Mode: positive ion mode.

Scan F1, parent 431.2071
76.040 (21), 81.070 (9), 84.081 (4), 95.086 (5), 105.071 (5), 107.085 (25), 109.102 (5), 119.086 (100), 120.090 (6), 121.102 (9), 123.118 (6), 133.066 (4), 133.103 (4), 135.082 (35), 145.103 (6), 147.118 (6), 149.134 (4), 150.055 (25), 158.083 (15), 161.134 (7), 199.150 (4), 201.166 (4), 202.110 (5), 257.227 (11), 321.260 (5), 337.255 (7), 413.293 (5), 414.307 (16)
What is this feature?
Composition C24H31O7+; not identified further. This scan alone may not settle the call. Estimated probability 0.91. Retention 3.8 min.
Fragment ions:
  81.070: C6H9+
  95.086: C7H11+
  105.071: C8H9+
  107.085: C8H11+
  119.086: C9H11+
  121.102: C9H13+

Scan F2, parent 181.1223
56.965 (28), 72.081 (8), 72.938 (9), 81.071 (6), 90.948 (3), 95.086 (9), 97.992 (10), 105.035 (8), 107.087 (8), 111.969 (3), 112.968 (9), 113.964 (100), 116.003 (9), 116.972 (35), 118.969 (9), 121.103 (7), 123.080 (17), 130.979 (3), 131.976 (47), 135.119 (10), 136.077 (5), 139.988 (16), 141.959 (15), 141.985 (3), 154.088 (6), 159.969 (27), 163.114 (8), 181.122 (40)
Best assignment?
Composition C11H17O2+; not identified further. This scan alone may not settle the call. Much of the strong signal is not assigned to this ion. Retention 3.8 min.

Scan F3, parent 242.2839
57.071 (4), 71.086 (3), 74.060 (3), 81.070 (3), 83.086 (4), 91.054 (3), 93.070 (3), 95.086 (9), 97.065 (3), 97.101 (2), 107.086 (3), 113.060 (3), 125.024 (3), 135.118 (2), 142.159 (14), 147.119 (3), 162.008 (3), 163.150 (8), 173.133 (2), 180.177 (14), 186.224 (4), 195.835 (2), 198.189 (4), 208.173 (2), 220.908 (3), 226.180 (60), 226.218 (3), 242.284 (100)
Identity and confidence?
Composition C16H36N+; not identified further. This scan alone may not settle the call. Retention 3.7 min.

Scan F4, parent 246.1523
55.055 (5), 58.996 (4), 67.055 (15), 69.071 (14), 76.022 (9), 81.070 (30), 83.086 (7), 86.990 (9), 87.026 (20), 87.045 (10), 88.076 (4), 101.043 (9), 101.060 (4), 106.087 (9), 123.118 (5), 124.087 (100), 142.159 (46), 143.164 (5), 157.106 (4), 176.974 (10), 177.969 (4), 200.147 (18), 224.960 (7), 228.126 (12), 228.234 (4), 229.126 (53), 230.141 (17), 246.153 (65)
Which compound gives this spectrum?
Composition C12H24NO2S+; not identified further. Likely class: Carboxylic acids and derivatives. Estimated probability 0.99. Retention 3.7 min.
Fragment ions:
  55.055: C4H7+
  67.055: C5H7+
  69.071: C5H9+
  76.022: C2H6NS+
  81.070: C6H9+
  83.086: C6H11+
  86.990: C3H3OS+
  87.026: C4H7S+
  87.045: C4H7O2+
  88.076: C4H10NO+
  101.043: C5H9S+
  101.060: C5H9O2+
  106.087: C4H12NO2+
  123.118: C9H15+
  142.159: C9H20N+
  200.147: C11H22NS+ (CH2O2 lost)
  229.126: C12H21O2S+ (NH3 lost)
  246.153: C12H24NO2S+ (precursor)

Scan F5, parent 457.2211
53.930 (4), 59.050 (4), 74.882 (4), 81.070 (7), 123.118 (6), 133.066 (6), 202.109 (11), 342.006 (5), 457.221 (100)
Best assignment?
Composition C26H33O7+; not identified further. This scan alone may not settle the call. Retention 3.7 min.

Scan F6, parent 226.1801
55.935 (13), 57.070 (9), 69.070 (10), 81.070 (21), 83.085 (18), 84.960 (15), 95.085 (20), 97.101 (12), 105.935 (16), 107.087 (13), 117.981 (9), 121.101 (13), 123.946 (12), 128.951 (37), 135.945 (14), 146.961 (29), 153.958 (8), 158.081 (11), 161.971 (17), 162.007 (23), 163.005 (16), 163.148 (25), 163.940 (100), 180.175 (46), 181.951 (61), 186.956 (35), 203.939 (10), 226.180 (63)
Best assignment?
Composition C13H24NO2+; not identified further. This scan alone may not settle the call. Much of the strong signal is not assigned to this ion. Retention 3.6 min.

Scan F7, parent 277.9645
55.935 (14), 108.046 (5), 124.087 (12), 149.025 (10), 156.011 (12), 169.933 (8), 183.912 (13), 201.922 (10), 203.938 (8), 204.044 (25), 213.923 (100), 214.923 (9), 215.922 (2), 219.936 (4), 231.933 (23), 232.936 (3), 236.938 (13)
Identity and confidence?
Likely inorganic or metal-containing ion. Estimated probability 0.80. Retention 3.8 min.

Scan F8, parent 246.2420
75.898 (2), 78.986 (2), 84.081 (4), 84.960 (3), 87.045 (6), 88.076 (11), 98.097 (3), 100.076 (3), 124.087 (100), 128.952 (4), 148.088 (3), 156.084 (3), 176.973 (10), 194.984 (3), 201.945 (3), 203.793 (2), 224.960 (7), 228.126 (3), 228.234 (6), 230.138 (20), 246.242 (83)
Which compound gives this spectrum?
Ion formula probably C14H32NO2+. Retention 3.8 min.

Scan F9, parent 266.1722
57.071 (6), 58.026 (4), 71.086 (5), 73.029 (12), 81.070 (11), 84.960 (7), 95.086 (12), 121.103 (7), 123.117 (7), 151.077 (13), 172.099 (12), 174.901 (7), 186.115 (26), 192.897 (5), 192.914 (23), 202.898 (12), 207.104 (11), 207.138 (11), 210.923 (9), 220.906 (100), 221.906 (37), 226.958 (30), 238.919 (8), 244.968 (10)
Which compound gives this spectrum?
By mass alone: 123.117 C9H15+, 95.086 C7H11+, 81.070 C6H9+, 73.029 C3H5O2+, 57.071 C4H9+. No formula scored well. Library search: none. Retention 3.6 min.

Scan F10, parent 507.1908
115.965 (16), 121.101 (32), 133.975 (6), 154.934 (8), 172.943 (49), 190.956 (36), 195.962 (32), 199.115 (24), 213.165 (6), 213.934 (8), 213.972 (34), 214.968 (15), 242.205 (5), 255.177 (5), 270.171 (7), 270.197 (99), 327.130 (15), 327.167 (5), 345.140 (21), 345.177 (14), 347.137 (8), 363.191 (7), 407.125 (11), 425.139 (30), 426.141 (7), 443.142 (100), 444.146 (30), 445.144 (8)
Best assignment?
Mass differences fit C6H10O5 to 345.140. By mass alone: 121.101 C9H13+. No formula scored well. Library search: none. Retention 3.7 min.

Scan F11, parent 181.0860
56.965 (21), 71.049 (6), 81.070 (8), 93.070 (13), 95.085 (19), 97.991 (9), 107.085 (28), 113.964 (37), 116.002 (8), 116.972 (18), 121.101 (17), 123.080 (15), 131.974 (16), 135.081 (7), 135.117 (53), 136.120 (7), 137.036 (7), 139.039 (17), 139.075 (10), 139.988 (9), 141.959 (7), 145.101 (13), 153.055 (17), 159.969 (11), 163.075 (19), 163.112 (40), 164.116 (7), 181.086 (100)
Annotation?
Composition C10H13O3+; not identified further. Retention 3.7 min.

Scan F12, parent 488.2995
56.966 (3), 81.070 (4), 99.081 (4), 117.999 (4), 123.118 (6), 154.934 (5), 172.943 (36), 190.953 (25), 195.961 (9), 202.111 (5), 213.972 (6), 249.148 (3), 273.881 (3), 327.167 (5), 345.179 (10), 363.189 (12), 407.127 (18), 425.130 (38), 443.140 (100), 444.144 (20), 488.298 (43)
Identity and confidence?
Ion formula probably C26H43NNaO6+. This scan alone may not settle the call. Much of the strong signal is not assigned to this ion. Retention 3.7 min.

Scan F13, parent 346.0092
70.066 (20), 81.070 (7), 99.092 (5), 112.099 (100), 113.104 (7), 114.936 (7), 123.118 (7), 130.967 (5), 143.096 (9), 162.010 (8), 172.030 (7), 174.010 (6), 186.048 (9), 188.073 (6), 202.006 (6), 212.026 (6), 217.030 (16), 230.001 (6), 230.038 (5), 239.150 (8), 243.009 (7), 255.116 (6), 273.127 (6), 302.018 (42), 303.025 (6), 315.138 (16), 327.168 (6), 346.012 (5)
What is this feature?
Likely metal adduct ion. Estimated probability 0.58. Retention 3.8 min.

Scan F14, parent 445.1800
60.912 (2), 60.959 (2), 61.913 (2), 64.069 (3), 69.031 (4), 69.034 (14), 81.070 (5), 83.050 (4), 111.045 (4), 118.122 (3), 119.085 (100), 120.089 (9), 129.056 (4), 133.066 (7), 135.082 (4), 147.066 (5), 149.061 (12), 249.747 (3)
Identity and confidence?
By mass alone: 119.085 C9H11+, 69.034 C4H5O+. No formula scored well. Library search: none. Retention 3.8 min.

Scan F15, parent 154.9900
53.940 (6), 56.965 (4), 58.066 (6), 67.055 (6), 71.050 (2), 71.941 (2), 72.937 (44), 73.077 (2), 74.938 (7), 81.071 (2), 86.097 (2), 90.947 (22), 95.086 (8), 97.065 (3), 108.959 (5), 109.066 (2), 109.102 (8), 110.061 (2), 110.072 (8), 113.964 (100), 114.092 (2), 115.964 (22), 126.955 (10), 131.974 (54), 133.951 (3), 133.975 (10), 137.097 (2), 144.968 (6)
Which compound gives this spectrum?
Likely inorganic or metal-containing ion. Estimated probability 0.80. Retention 3.7 min.

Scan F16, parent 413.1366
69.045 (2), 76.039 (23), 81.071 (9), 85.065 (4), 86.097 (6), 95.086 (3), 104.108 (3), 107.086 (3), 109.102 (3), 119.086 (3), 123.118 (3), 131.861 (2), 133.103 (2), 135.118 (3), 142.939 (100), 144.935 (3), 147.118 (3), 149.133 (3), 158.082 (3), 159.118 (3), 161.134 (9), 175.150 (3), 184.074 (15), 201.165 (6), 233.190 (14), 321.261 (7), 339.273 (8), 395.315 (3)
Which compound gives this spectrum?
By mass alone: 86.097 C5H12N+, 81.071 C6H9+, 76.039 C2H6NO2+. No formula scored well. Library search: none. Retention 3.7 min.

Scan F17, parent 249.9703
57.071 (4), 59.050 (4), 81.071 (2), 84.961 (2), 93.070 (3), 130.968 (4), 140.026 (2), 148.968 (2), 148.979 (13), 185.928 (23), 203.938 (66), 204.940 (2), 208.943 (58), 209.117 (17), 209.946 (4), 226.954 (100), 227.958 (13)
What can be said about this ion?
Likely inorganic or metal-containing ion. Estimated probability 0.80. Retention 3.8 min.

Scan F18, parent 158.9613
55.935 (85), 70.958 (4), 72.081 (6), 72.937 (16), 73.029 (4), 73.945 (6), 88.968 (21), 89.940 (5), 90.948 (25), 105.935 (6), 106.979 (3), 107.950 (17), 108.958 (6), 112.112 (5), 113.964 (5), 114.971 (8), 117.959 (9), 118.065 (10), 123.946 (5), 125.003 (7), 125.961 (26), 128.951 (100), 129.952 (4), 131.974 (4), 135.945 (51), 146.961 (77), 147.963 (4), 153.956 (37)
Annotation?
Likely inorganic or metal-containing ion. Estimated probability 0.80. Retention 3.7 min.

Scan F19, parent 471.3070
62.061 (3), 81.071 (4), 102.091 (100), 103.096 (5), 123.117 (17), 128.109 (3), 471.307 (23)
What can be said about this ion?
Ion formula probably C24H43N2O7+. Estimated probability 0.80. Retention 3.6 min.
Fragment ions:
  102.091: C5H12NO+
  123.117: C9H15+
  471.307: C24H43N2O7+ (precursor)

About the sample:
Source: Homo sapiens
Instrument: Q Exactive
Study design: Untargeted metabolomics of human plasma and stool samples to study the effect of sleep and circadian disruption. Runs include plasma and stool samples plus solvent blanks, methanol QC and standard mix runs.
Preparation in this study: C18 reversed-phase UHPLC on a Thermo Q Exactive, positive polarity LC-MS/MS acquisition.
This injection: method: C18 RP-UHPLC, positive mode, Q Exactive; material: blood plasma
Title: ONR HumanStudy
Accession: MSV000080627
